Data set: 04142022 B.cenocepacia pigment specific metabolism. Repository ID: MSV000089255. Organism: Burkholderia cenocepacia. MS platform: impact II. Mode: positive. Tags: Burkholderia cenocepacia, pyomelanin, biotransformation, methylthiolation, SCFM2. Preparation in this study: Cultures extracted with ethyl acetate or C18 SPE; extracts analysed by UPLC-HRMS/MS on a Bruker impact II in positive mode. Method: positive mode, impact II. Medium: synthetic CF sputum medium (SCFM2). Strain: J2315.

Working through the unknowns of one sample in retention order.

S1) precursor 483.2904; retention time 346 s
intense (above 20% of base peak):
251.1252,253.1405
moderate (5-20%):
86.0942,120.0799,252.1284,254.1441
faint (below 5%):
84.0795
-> The ion is C24H44NaO8+.

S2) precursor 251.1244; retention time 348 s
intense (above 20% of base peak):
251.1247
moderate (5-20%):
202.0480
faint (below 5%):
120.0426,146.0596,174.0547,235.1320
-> Best ion formula, uncertain: C12H20NaO4+. Another ion of the same compound would help confirm this.

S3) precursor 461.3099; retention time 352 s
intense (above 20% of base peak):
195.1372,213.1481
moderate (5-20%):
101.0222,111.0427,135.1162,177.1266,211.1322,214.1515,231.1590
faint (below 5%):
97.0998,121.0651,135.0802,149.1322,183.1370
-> The ion is C24H45O8+.

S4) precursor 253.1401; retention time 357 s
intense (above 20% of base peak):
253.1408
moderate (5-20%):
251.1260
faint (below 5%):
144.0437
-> The ion is C12H22NaO4+. This scan alone may not settle the call.

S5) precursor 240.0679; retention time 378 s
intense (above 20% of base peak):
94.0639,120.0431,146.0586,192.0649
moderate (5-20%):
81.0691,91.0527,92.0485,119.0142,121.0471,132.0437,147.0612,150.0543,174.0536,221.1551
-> Tentatively Thiobutacin, CSC(CC(=O)c1ccccc1N)C(=O)O (C11H13NO3S, [M+H]+). (p = 0.68).
Structure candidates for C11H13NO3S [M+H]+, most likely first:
- 68% Thiobutacin, CSC(CC(=O)c1ccccc1N)C(=O)O
- 6% 4-anilino-2-methylsulfanyl-4-oxobutanoic acid, CSC(CC(=O)Nc1ccccc1)C(=O)O
- 26% none of these
Fragment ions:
- 81.0691 C6H9+
- 91.0527 C7H7+
- 92.0485 C6H6N+
- 94.0639 C6H8N+
- 120.0431 C7H6NO+
- 132.0437 C8H6NO+
- 146.0586 C9H8NO+ (C2H6O2S lost)
- 150.0543 C8H8NO2+ (C3H6OS lost)
- 174.0536 C10H8NO2+ (CH6OS lost)
- 192.0649 C10H10NO3+ (CH4S lost)

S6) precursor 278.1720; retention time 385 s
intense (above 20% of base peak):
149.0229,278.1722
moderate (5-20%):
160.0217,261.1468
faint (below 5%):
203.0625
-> Best ion formula, uncertain: C14H25NNaO3+. This scan alone may not settle the call.

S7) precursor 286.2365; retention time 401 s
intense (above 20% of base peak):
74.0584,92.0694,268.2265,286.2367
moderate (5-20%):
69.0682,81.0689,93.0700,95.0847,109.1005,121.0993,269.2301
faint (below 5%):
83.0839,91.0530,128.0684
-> Ion C16H32NO3+, likely [M+H]+ of C16H31NO3; structure open.

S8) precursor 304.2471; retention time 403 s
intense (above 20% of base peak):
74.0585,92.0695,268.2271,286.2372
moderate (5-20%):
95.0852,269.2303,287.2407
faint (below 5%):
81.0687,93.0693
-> The ion is C16H34NO4+. Another ion of the same compound would help confirm this.

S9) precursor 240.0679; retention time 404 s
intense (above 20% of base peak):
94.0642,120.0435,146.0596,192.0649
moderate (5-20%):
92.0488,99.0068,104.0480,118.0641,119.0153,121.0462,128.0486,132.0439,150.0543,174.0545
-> Tentatively Thiobutacin, CSC(CC(=O)c1ccccc1N)C(=O)O (C11H13NO3S, [M+H]+). (p = 0.69).
Structure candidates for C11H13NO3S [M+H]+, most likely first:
- 69% Thiobutacin, CSC(CC(=O)c1ccccc1N)C(=O)O
- 6% 4-anilino-2-methylsulfanyl-4-oxobutanoic acid, CSC(CC(=O)Nc1ccccc1)C(=O)O
- 25% none of these
Fragment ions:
- 92.0488 C6H6N+
- 94.0642 C6H8N+
- 99.0068 C4H3O3+
- 104.0480 C7H6N+
- 118.0641 C8H8N+
- 119.0153 C4H7O2S+
- 120.0435 C7H6NO+
- 128.0486 C9H6N+
- 132.0439 C8H6NO+
- 146.0596 C9H8NO+ (C2H6O2S lost)
- 150.0543 C8H8NO2+ (C3H6OS lost)
- 174.0545 C10H8NO2+ (CH6OS lost)
- 192.0649 C10H10NO3+ (CH4S lost)

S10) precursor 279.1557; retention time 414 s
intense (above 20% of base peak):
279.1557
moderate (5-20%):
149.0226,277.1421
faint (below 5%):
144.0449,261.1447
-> Best ion formula, uncertain: C14H24NaO4+.

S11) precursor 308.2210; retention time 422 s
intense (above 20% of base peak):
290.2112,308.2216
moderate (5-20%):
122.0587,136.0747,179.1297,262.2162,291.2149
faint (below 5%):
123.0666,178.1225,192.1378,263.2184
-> Best ion formula, uncertain: C18H30NO3+. The call may need more than this one scan.

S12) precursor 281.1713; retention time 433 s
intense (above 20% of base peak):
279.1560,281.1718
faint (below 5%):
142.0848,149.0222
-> Ion C14H26NaO4+, likely [M+Na]+ of C14H26O4; structure open.

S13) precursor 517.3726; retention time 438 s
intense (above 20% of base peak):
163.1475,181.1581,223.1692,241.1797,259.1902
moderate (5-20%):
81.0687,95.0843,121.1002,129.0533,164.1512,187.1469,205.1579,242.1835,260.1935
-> The ion is C28H53O8+.

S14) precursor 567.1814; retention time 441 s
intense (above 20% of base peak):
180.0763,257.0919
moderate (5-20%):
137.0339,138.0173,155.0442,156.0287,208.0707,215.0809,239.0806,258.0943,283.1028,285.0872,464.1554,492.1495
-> Best ion formula, uncertain: C26H27N6O9+.

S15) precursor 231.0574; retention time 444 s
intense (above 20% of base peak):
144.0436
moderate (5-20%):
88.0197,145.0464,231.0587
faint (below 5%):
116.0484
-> Tentatively 3-(4,5-dihydro-1,3-thiazole-2-carbonyl)-1H-indole, O=C(C1=NCCS1)c1c[nH]c2ccccc12 (C12H10N2OS, [M+H]+). Likely class: Indoles and derivatives. (p = 0.56).
Structure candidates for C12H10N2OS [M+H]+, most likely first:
- 56% 3-(4,5-dihydro-1,3-thiazole-2-carbonyl)-1H-indole, O=C(C1=NCCS1)c1c[nH]c2ccccc12
- 44% none of these
Fragment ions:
- 116.0484 C8H6N+
- 144.0436 C9H6NO+ (C3H5NS lost)
- 231.0587 C12H11N2OS+ (precursor)

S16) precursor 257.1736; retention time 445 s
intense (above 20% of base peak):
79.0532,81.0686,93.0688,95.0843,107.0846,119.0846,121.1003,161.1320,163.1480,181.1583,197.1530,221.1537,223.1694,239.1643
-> Ion C14H25O4+, likely [M+H]+ of C14H24O4; structure open. (p = 0.77).
Fragment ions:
- 79.0532 C6H7+
- 81.0686 C6H9+
- 93.0688 C7H9+
- 95.0843 C7H11+
- 107.0846 C8H11+
- 119.0846 C9H11+
- 121.1003 C9H13+
- 161.1320 C12H17+ (C2H8O4 lost)
- 163.1480 C12H19+ (C2H6O4 lost)
- 181.1583 C12H21O+ (C2H4O3 lost)
- 197.1530 C12H21O2+ (C2H4O2 lost)

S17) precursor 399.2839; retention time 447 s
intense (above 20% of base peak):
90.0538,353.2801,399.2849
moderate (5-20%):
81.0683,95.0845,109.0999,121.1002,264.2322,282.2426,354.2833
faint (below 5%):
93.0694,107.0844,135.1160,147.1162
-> Ion C21H39N2O5+, likely [M+H]+ of C21H38N2O5; structure open.

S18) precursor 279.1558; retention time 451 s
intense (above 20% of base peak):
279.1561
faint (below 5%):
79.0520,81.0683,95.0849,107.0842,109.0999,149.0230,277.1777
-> Best ion formula, uncertain: C14H24NaO4+. This scan alone may not settle the call.

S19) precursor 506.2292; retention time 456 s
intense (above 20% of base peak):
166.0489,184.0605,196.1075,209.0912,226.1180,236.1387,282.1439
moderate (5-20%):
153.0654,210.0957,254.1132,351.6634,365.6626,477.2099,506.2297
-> Low-mass fragments fit 153.0654 C7H9N2O2+.

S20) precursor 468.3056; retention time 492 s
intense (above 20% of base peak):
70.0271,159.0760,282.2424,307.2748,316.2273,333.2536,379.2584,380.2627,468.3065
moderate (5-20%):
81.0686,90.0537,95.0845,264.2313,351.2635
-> Low-mass fragments fit 159.0760 C6H11N2O3+, 95.0845 C7H11+.

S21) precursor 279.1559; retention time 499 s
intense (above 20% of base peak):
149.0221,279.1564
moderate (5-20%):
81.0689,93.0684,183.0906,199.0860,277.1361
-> The ion is C14H24NaO4+. This scan alone may not settle the call.

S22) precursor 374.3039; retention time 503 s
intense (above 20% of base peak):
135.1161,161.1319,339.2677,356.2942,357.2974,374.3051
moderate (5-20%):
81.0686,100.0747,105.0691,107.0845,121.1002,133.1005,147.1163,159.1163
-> Best ion formula, uncertain: C24H40NO2+. (p = 0.70).
Structure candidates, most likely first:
- 18% CC(CCC(N)=O)C1CCC2C3CC=C4CC(O)CCC4(C)C3CCC12C as [M+H]+
- 5% CC(CCC(N)=O)C1CCC2C3C(O)CC4CC(O)CCC4(C)C3CCC12C as [M+H-H2O]+
- 4% CC(CCC(N)=O)C1CCC2C3CC(O)C4CC(O)CCC4(C)C3CCC12C as [M+H-H2O]+ (in silico)
- 73% none of these
Fragment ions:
- 81.0686 C6H9+
- 100.0747 C5H10NO+
- 105.0691 C8H9+
- 107.0845 C8H11+
- 121.1002 C9H13+
- 133.1005 C10H13+
- 135.1161 C10H15+
- 147.1163 C11H15+
- 159.1163 C12H15+
- 161.1319 C12H17+
- 374.3051 C24H40NO2+ (precursor)

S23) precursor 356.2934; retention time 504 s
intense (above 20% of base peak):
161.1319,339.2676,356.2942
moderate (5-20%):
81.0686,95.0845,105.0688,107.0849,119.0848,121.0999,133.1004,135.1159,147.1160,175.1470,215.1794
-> Ion C24H38NO+, likely [M+H-2H2O]+ of C24H41NO3; structure open. Likely class: Steroids and steroid derivatives. (p = 0.81).
Structure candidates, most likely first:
- 8% CC(CCC(N)=O)C1CCC2C3CC(O)C4CC(O)CCC4(C)C3CCC12C as [M+H-2H2O]+ (in silico)
- 4% CC(CCC(N)=O)C1CCC2C3C(O)CC4CC(O)CCC4(C)C3CCC12C as [M+H-2H2O]+
- 3% CC(CCC(N)=O)C1CCC2C3CC=C4CC(O)CCC4(C)C3CCC12C as [M+H-H2O]+
- 85% none of these
Fragment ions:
- 81.0686 C6H9+
- 95.0845 C7H11+
- 105.0688 C8H9+
- 107.0849 C8H11+
- 119.0848 C9H11+
- 121.0999 C9H13+
- 133.1004 C10H13+
- 135.1159 C10H15+
- 147.1160 C11H15+
- 161.1319 C12H17+
- 175.1470 C13H19+
- 356.2942 C24H38NO+ (precursor)

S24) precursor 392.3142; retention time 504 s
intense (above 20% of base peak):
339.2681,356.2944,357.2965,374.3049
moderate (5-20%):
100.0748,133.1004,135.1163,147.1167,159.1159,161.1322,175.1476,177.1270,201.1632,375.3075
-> Ion C24H42NO3+, likely [M+H]+ of C24H41NO3; structure open.

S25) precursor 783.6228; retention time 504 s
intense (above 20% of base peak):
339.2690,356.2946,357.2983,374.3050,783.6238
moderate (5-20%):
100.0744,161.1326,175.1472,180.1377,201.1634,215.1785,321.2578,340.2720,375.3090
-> Best ion formula, uncertain: C48H83N2O6+. Another ion of the same compound would help confirm this.

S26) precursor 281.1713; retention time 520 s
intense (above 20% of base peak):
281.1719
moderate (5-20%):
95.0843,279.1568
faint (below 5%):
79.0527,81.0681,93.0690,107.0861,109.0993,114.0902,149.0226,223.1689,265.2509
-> The ion is C14H26NaO4+. This scan alone may not settle the call.

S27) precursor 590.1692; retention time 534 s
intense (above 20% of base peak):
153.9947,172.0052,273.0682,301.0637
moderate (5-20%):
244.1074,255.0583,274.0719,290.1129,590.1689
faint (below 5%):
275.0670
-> Best ion formula, uncertain: C29H28N5O7S+. (p = 0.61).
Fragment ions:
- 153.9947 C6H4NO2S+
- 172.0052 C6H6NO3S+
- 244.1074 C15H16O3+•
- 255.0583 C8H9N5O5+•
- 290.1129 C16H18O5+•
- 590.1689 C29H28N5O7S+ (precursor)

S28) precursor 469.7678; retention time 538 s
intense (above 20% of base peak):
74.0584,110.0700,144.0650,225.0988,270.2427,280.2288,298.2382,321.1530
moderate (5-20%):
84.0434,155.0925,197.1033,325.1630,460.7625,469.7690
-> Low-mass fragments fit 144.0650 C6H10NO3+, 110.0700 C5H8N3+, 84.0434 C4H6NO+. Possible markers: 110.0700 (histidine immonium), 84.0434 (glutamate or glutamine fragment).

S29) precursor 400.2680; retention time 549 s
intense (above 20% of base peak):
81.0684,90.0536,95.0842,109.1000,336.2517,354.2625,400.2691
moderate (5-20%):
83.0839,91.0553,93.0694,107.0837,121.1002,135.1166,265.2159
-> Neutral losses: CH2O2 to 354.2625, CH2O2 + H2O to 336.2517. Low-mass fragments fit 121.1002 C9H13+, 109.1000 C8H13+, 93.0694 C7H9+.
